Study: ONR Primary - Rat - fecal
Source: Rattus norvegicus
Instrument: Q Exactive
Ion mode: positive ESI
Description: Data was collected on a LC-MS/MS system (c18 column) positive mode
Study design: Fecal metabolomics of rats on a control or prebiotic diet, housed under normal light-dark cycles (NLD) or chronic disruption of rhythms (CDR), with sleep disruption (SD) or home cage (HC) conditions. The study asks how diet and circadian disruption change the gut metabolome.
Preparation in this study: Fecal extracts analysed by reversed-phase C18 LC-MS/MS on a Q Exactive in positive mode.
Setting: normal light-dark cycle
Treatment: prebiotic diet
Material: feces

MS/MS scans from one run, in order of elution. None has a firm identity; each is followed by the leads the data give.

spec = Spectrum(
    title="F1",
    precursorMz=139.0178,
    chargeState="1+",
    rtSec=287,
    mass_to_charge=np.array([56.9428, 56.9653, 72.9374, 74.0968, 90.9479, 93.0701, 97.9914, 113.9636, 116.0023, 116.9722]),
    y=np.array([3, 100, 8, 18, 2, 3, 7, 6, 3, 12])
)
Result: Likely inorganic or metal-containing ion. Estimated probability 0.80.

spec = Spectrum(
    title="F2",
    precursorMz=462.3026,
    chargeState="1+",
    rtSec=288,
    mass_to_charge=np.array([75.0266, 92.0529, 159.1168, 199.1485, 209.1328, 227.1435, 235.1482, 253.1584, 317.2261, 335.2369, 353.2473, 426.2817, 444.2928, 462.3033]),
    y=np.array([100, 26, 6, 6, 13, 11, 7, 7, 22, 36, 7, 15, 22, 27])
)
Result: Tentatively CSCCNC(=O)CCC(C)C1CCC2C3C(=O)CC4CC(O)CCC4(C)C3CC(O)C12C (C27H45NO4S, [M+H-H2O]+). Estimated probability 0.56.
Peak formulas, by exact mass: 462.3033 precursor | 444.2928 C27H42NO2S+ (loss of H2O) | 426.2817 C27H40NOS+ (loss of 2 H2O) | 353.2473 C24H33O2+ (loss of C3H11NOS) | 335.2369 C24H31O+ (loss of C3H13NO2S) | 317.2261 C24H29+ (loss of C3H15NO3S) | 253.1584 C18H21O+ | 235.1482 C18H19+ | 227.1435 C16H19O+ | 209.1328 C16H17+ | 199.1485 C15H19+ | 159.1168 C12H15+ | 92.0529 C3H10NS+ | 75.0266 C3H7S+
Candidates for C27H45NO4S [M+H-H2O]+, with the chance of each: CSCCNC(=O)CCC(C)C1CCC2C3C(=O)CC4CC(O)CCC4(C)C3CC(O)C12C: 0.56 | not listed: 0.44

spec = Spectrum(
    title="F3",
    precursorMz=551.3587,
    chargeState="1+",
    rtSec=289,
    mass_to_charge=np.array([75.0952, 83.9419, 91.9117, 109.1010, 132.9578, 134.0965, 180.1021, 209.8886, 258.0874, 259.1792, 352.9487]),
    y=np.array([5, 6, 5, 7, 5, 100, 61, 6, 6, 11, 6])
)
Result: Ranked ion formulas (unconfirmed): C32H47N4O4+, score 0.08. Small ions: 134.0965 C9H12N+, 109.1010 C8H13+.

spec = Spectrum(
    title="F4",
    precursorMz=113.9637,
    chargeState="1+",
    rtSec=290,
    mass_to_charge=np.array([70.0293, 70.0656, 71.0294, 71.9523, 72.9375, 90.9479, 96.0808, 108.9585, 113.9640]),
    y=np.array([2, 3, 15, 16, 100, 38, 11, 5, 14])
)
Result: Reads as iron adduct ion (FeC2H4NO+). Estimated probability 0.97.

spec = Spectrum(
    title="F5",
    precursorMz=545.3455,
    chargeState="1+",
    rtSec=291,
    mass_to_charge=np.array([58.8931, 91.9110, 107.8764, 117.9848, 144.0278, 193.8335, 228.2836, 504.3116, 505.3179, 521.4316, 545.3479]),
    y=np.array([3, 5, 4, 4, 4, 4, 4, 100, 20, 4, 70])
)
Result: Tentative composition C30H50NaO7+. A better scan would help confirm this. Some main peaks are unassigned, so the spectrum may be mixed.

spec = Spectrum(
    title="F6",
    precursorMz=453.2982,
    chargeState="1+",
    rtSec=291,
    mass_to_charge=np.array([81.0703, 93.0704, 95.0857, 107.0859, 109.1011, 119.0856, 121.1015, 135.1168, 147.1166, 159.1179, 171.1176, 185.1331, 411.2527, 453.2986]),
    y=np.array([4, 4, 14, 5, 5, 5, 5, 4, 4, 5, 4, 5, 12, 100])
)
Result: Tentative composition C27H42NaO4+. This ion alone may not settle the call. Estimated probability 0.89.
Peak formulas, by exact mass: 453.2986 precursor | 411.2527 C24H36NaO4+ (loss of C3H6) | 185.1331 C14H17+ | 171.1176 C13H15+ | 159.1179 C12H15+ | 147.1166 C11H15+ | 135.1168 C10H15+ | 121.1015 C9H13+ | 119.0856 C9H11+ | 109.1011 C8H13+ | 107.0859 C8H11+ | 95.0857 C7H11+ | 93.0704 C7H9+ | 81.0703 C6H9+

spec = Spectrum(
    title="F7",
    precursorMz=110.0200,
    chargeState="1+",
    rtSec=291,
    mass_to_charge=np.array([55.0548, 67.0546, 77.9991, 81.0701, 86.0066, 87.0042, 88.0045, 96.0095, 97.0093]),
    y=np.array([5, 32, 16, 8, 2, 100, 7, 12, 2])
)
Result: Unknown.

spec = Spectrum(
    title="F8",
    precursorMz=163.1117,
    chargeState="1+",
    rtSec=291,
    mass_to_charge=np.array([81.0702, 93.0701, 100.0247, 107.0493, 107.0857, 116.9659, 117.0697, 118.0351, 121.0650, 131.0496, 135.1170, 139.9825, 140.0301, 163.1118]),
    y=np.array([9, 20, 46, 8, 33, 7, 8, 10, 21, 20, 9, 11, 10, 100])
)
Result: Composition C11H15O+; not identified further. A better scan would help confirm this. Estimated probability 0.98.
Peak formulas, by exact mass: 163.1118 precursor | 135.1170 C10H15+ (loss of CO) | 121.0650 C8H9O+ (loss of C3H6) | 117.0697 C9H9+ (loss of C2H6O) | 107.0857 C8H11+ (loss of C3H4O) | 107.0493 C7H7O+ (loss of C4H8) | 93.0701 C7H9+ (loss of C4H6O) | 81.0702 C6H9+ (loss of C5H6O)

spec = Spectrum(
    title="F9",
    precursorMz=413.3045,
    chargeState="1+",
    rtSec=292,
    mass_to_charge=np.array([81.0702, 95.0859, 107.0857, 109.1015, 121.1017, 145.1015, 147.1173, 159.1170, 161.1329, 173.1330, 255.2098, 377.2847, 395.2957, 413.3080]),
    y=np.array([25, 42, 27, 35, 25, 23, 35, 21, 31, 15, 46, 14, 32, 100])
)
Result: Composition C27H41O3+; not identified further. Estimated probability 1.00.
Peak formulas, by exact mass: 413.3080 precursor | 395.2957 C27H39O2+ (loss of H2O) | 377.2847 C27H37O+ (loss of 2 H2O) | 173.1330 C13H17+ | 161.1329 C12H17+ | 159.1170 C12H15+ | 147.1173 C11H15+ | 145.1015 C11H13+ | 121.1017 C9H13+ | 109.1015 C8H13+ | 107.0857 C8H11+ | 95.0859 C7H11+ | 81.0702 C6H9+

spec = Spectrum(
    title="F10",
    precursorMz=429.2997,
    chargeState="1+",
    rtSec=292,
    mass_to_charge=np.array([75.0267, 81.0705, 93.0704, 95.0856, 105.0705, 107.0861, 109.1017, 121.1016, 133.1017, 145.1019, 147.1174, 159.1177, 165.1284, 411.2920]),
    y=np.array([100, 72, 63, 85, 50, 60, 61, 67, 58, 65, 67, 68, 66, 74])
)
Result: Composition C27H41O4+; not identified further. Estimated probability 1.00.
Peak formulas, by exact mass: 165.1284 C11H17O+ | 159.1177 C12H15+ | 147.1174 C11H15+ | 145.1019 C11H13+ | 133.1017 C10H13+ | 121.1016 C9H13+ | 109.1017 C8H13+ | 107.0861 C8H11+ | 105.0705 C8H9+ | 95.0856 C7H11+ | 93.0704 C7H9+ | 81.0705 C6H9+

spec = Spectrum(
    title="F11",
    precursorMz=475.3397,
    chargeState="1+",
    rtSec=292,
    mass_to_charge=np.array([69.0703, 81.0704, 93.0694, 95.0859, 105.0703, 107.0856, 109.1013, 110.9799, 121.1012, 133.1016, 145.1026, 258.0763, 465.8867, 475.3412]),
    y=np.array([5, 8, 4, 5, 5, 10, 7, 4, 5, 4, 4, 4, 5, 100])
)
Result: Tentative composition C29H47O5+. A better scan would help confirm this. Estimated probability 0.55.
Peak formulas, by exact mass: 475.3412 precursor | 133.1016 C10H13+ | 121.1012 C9H13+ | 109.1013 C8H13+ | 107.0856 C8H11+ | 105.0703 C8H9+ | 95.0859 C7H11+ | 93.0694 C7H9+ | 81.0704 C6H9+ | 69.0703 C5H9+

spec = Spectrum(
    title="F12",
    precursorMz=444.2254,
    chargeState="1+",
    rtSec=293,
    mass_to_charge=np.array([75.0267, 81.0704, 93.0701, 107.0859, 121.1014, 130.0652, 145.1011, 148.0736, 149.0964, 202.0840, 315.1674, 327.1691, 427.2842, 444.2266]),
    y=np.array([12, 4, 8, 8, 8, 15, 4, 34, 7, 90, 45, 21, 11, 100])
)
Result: Tentative composition C25H31N3NaO3+. A better scan would help confirm this. Estimated probability 0.84.
Peak formulas, by exact mass: 444.2266 precursor | 327.1691 C17H24N2NaO3+ (loss of C8H7N) | 315.1674 C16H24N2NaO3+ (loss of C9H7N) | 202.0840 C10H13NNaO2+ | 149.0964 C10H13O+ | 148.0736 C7H11NNaO+ | 145.1011 C11H13+ | 130.0652 C9H8N+ | 121.1014 C9H13+ | 107.0859 C8H11+ | 93.0701 C7H9+ | 81.0704 C6H9+

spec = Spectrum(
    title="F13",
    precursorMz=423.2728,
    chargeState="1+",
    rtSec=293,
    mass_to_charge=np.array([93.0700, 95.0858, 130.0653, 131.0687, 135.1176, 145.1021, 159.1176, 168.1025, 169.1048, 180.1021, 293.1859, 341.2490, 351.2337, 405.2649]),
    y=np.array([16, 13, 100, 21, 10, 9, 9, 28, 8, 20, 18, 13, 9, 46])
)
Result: Tentative composition C24H39O6+. A better scan would help confirm this. Some main peaks are unassigned, so the spectrum may be mixed.

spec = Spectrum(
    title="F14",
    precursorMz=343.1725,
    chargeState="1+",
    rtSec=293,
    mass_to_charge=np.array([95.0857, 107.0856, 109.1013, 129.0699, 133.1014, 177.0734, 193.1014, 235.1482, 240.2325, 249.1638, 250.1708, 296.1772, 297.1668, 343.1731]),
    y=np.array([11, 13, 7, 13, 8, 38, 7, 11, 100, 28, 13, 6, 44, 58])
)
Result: Tentative composition C21H27O2S+. Estimated probability 0.58.
Peak formulas, by exact mass: 343.1731 precursor | 297.1668 C20H25S+ (loss of CH2O2) | 250.1708 C19H22+• | 249.1638 C19H21+ (loss of C2H6O2S) | 235.1482 C18H19+ (loss of C3H8O2S) | 193.1014 C15H13+ (loss of C6H14O2S) | 177.0734 C11H13S+ (loss of C10H14O2) | 133.1014 C10H13+ | 129.0699 C10H9+ | 109.1013 C8H13+ | 107.0856 C8H11+ | 95.0857 C7H11+

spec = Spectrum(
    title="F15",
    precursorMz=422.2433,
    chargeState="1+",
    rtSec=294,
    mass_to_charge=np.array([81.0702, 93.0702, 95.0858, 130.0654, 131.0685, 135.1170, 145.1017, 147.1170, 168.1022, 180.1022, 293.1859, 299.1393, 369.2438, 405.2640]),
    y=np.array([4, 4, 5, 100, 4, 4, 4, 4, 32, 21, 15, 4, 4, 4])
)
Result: C25H32N3O3+; most likely C25H31N3O3 as [M+H]+. No structure assigned. Estimated probability 0.76.
Peak formulas, by exact mass: 299.1393 C17H19N2O3+ (loss of C8H13N) | 293.1859 C16H25N2O3+ (loss of C9H7N) | 180.1022 C10H14NO2+ | 168.1022 C9H14NO2+ | 130.0654 C9H8N+ | 95.0858 C7H11+ | 81.0702 C6H9+

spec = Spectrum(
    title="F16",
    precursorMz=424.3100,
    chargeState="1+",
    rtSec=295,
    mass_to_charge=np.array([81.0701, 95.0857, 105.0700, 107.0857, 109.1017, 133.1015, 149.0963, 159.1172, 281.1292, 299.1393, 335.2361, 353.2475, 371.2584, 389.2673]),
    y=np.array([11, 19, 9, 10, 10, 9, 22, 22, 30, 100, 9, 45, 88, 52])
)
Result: Small ions: 159.1172 C12H15+, 149.0963 C10H13O+, 133.1015 C10H13+, 109.1017 C8H13+, 107.0857 C8H11+, 105.0700 C8H9+, 95.0857 C7H11+, 81.0701 C6H9+.

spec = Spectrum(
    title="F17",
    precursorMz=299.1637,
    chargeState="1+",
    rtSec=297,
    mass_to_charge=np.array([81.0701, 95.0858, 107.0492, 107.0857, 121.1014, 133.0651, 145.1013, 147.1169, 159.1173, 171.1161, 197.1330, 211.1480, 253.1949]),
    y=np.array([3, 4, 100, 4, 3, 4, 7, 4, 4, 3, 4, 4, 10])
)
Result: C19H23O3+; most likely C19H22O3 as [M+H]+. No structure assigned. Estimated probability 0.78.
Peak formulas, by exact mass: 211.1480 C16H19+ (loss of C3H4O3) | 145.1013 C11H13+ (loss of C8H10O3) | 133.0651 C9H9O+ (loss of C10H14O2) | 107.0492 C7H7O+ (loss of C12H16O2)
Candidates for C19H22O3 [M+H]+, with the chance of each: 1,7-bis(4-hydroxyphenyl)heptan-3-one, O=C(CCCCc1ccc(O)cc1)CCc1ccc(O)cc1: 0.10 | not listed: 0.90

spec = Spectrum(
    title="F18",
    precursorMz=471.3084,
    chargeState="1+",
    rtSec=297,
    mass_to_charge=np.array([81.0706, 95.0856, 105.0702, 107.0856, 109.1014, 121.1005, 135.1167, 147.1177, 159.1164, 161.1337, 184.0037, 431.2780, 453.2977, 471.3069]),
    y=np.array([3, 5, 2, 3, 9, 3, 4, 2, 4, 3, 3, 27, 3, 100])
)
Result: Tentative composition C27H44NaO5+. Estimated probability 0.61.
Peak formulas, by exact mass: 471.3069 precursor | 453.2977 C27H42NaO4+ (loss of H2O) | 161.1337 C12H17+ | 159.1164 C12H15+ | 147.1177 C11H15+ | 135.1167 C10H15+ | 121.1005 C9H13+ | 109.1014 C8H13+ | 107.0856 C8H11+ | 105.0702 C8H9+ | 95.0856 C7H11+ | 81.0706 C6H9+
Candidates for C27H44O5 [M+Na]+, with the chance of each: C=CCC1C(O)C2C(CC(O)C3(C)C(C(C)CCC(=O)O)CCC23)C2(C)CCC(O)CC12: 0.06 | C=CCOC(=O)CCC(C)C1CCC2C3C(O)CC4CC(O)CCC4(C)C3CC(O)C12C: 0.05 | not listed: 0.89

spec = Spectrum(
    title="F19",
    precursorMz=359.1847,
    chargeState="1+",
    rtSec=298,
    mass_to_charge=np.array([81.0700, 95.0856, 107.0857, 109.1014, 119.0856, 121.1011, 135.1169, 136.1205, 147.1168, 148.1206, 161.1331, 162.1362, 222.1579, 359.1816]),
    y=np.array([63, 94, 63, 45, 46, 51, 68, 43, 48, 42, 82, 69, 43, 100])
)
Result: Tentative composition C21H27O5+. A better scan would help confirm this. Estimated probability 0.90.
Peak formulas, by exact mass: 359.1816 precursor | 161.1331 C12H17+ (loss of C9H10O5) | 147.1168 C11H15+ | 135.1169 C10H15+ | 121.1011 C9H13+ | 119.0856 C9H11+ | 109.1014 C8H13+ | 107.0857 C8H11+ | 95.0856 C7H11+ | 81.0700 C6H9+
Candidates for C21H26O5 [M+H]+, with the chance of each: Malabaricone C, O=C(CCCCCCCCc1ccc(O)c(O)c1)c1c(O)cccc1O: 0.12 | not listed: 0.88

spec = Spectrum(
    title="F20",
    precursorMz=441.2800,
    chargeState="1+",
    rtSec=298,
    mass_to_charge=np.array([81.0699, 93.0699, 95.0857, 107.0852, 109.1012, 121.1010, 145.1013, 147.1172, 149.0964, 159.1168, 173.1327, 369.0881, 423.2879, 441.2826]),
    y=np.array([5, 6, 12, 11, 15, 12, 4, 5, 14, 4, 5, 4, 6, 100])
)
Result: Ranked ion formulas (unconfirmed): C31H37O2+, score 0.26. Small ions: 173.1327 C13H17+, 159.1168 C12H15+, 149.0964 C10H13O+, 147.1172 C11H15+, 145.1013 C11H13+, 121.1010 C9H13+, 109.1012 C8H13+, 107.0852 C8H11+, 95.0857 C7H11+, 93.0699 C7H9+, 81.0699 C6H9+.

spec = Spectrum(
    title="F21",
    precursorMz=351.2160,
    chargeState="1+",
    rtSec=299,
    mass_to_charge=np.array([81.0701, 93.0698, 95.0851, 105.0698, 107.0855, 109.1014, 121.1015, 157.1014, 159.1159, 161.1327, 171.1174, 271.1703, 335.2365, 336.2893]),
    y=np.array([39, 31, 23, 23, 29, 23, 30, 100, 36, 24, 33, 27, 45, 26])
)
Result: C20H31O5+; most likely C20H30O5 as [M+H]+. No structure assigned. Estimated probability 0.89.
Peak formulas, by exact mass: 271.1703 C18H23O2+ (loss of C2H8O3) | 171.1174 C13H15+ (loss of C7H16O5) | 161.1327 C12H17+ (loss of C8H14O5) | 157.1014 C12H13+ (loss of C8H18O5) | 121.1015 C9H13+ | 109.1014 C8H13+ | 107.0855 C8H11+ | 105.0698 C8H9+ | 95.0851 C7H11+ | 93.0698 C7H9+ | 81.0701 C6H9+
Candidates for C20H30O5 [M+H]+, with the chance of each: Andrographolide, C=C1CCC2C(C)(CO)C(O)CCC2(C)C1CC=C1C(=O)OCC1O: 0.44 | CC1C2=CC(=O)OC2(O)CC2C1C(O)CC1C(C)(CO)CCCC21C: 0.11 | C=C1CCC2C(C)(CO)C(O)CCC2(C)C1CC(O)C1=CCOC1=O: 0.08 | CC1CCC2(CO)C(CO)=CC(O)CC2C1(C)CCC1=CCOC1=O: 0.03 | not listed: 0.34

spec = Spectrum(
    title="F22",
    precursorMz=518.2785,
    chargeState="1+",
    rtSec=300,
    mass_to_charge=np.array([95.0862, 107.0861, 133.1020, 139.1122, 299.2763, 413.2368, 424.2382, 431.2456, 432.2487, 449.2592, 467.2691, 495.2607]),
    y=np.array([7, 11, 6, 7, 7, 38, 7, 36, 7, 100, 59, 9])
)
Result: Ranked ion formulas (unconfirmed): C25H44NO8S+, score 0.37. Small ions: 139.1122 C9H15O+, 107.0861 C8H11+, 95.0862 C7H11+.

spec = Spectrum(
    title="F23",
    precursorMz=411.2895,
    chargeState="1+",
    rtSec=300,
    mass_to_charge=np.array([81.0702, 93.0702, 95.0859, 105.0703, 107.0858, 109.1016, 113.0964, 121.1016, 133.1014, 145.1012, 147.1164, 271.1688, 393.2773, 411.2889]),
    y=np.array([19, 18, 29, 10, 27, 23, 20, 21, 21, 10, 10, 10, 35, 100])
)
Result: Composition C27H39O3+; not identified further. Class: Steroids and steroid derivatives. Estimated probability 0.99.
Peak formulas, by exact mass: 411.2889 precursor | 271.1688 C18H23O2+ (loss of C9H16O) | 147.1164 C11H15+ | 145.1012 C11H13+ | 133.1014 C10H13+ | 121.1016 C9H13+ | 113.0964 C7H13O+ | 109.1016 C8H13+ | 107.0858 C8H11+ | 105.0703 C8H9+ | 95.0859 C7H11+ | 93.0702 C7H9+ | 81.0702 C6H9+

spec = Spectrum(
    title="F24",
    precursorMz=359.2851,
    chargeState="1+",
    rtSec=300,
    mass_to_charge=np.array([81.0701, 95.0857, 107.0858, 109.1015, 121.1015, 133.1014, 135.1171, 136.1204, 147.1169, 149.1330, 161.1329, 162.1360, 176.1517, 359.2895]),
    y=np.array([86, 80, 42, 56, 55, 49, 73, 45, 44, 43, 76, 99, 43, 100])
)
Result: Small ions: 149.1330 C11H17+, 147.1169 C11H15+, 135.1171 C10H15+, 133.1014 C10H13+, 121.1015 C9H13+, 109.1015 C8H13+, 107.0858 C8H11+, 95.0857 C7H11+, 81.0701 C6H9+.

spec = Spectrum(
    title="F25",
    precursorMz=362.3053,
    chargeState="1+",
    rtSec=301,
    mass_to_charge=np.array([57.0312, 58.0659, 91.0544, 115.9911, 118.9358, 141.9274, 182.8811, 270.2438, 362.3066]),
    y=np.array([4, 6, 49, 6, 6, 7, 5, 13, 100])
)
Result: Likely C[N+](C)(CCCCCCCCCCCCCC(=O)O)Cc1ccccc1 or a close isomer (C23H40NO2, [M]+). Class: Benzene and substituted derivatives. Estimated probability 0.74.
Peak formulas, by exact mass: 362.3066 precursor | 270.2438 C16H32NO2+ (loss of C7H8) | 91.0544 C7H7+ | 58.0659 C3H8N+
Candidates for C23H40NO2 [M]+, with the chance of each: C[N+](C)(CCCCCCCCCCCCCC(=O)O)Cc1ccccc1: 0.74 | not listed: 0.26

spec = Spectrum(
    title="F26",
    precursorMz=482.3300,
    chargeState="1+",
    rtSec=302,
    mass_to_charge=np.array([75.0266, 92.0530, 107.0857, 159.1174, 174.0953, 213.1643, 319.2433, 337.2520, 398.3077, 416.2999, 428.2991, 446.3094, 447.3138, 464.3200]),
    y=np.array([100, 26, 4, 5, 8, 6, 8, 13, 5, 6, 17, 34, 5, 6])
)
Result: Tentatively CSCCNC(=O)CCC(C)C1CCC2C3C(O)C(O)C4CC(O)CCC4(C)C3CCC12C (C27H47NO4S, [M+H]+). Class: Steroids and steroid derivatives. Estimated probability 0.57.
Peak formulas, by exact mass: 464.3200 C27H46NO3S+ (loss of H2O) | 446.3094 C27H44NO2S+ (loss of 2 H2O) | 428.2991 C27H42NOS+ (loss of 3 H2O) | 416.2999 C26H42NOS+ (loss of CH6O3) | 398.3077 C23H44NO2S+ (loss of C4H4O2) | 337.2520 C24H33O+ (loss of C3H15NO3S) | 319.2433 C24H31+ (loss of C3H17NO4S) | 213.1643 C16H21+ | 174.0953 C8H16NOS+ | 159.1174 C12H15+ | 107.0857 C8H11+ | 92.0530 C3H10NS+ | 75.0266 C3H7S+
Candidates for C27H47NO4S [M+H]+, with the chance of each: CSCCNC(=O)CCC(C)C1CCC2C3C(O)C(O)C4CC(O)CCC4(C)C3CCC12C: 0.57 | CSCCNC(=O)CCC(C)C1CCC2C3C(O)CC4CC(O)CCC4(C)C3CC(O)C12C: 0.17 | not listed: 0.26

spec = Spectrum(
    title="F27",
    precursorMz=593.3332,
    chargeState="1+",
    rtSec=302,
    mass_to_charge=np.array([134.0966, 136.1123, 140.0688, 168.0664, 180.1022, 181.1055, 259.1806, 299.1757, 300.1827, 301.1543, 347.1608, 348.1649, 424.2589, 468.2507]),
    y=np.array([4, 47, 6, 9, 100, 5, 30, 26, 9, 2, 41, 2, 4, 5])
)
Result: Tentatively Urobilinogen, CCC1=C(C)C(Cc2[nH]c(Cc3[nH]c(CC4NC(=O)C(C)=C4CC)c(C)c3CCC(=O)O)c(CCC(=O)O)c2C)NC1=O (C33H44N4O6, [M+H]+). Class: Tetrapyrroles and derivatives. Estimated probability 0.61.
Peak formulas, by exact mass: 468.2507 C26H34N3O5+ (loss of C7H11NO) | 424.2589 C25H34N3O3+ (loss of C8H11NO3) | 347.1608 C18H23N2O5+ | 299.1757 C18H23N2O2+ | 259.1806 C16H23N2O+ | 180.1022 C10H14NO2+ | 168.0664 C8H10NO3+ | 136.1123 C9H14N+
Candidates for C33H44N4O6 [M+H]+, with the chance of each: Urobilinogen, CCC1=C(C)C(Cc2[nH]c(Cc3[nH]c(CC4NC(=O)C(C)=C4CC)c(C)c3CCC(=O)O)c(CCC(=O)O)c2C)NC1=O: 0.61 | CCC1=C(C)C(Cc2[nH]c(Cc3[nH]c(CC4NC(=O)C(CC)=C4C)c(C)c3CCC(=O)O)c(CCC(=O)O)c2C)NC1=O: 0.08 | not listed: 0.31

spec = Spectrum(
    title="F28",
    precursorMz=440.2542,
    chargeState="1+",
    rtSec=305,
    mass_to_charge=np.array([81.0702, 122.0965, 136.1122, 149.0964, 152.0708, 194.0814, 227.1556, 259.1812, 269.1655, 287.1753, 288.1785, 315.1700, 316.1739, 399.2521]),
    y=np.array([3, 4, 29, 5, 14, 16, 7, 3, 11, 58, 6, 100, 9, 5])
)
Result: Ranked ion formulas (unconfirmed): C25H34N3O4+, score 0.60. If right, neutral C25H33N3O4, [M+H]+. Assuming C25H34N3O4+: peaks explained: 315.1700 C18H23N2O3+, 287.1753 C17H23N2O2+, 269.1655 C17H21N2O+, 194.0814 C10H12NO3+, 152.0708 C8H10NO2+, 149.0964 C10H13O+, 136.1122 C9H14N+, 122.0965 C8H12N+.

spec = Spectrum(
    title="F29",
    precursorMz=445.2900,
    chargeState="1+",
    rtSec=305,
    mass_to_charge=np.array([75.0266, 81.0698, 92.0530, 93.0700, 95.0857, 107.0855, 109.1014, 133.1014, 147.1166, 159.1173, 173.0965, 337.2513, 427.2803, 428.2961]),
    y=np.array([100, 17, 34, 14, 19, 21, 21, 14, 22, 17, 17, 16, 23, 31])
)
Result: Precursor loses H2O to 427.2803. Small ions: 159.1173 C12H15+, 147.1166 C11H15+, 133.1014 C10H13+, 109.1014 C8H13+, 107.0855 C8H11+, 95.0857 C7H11+, 93.0700 C7H9+, 81.0698 C6H9+.
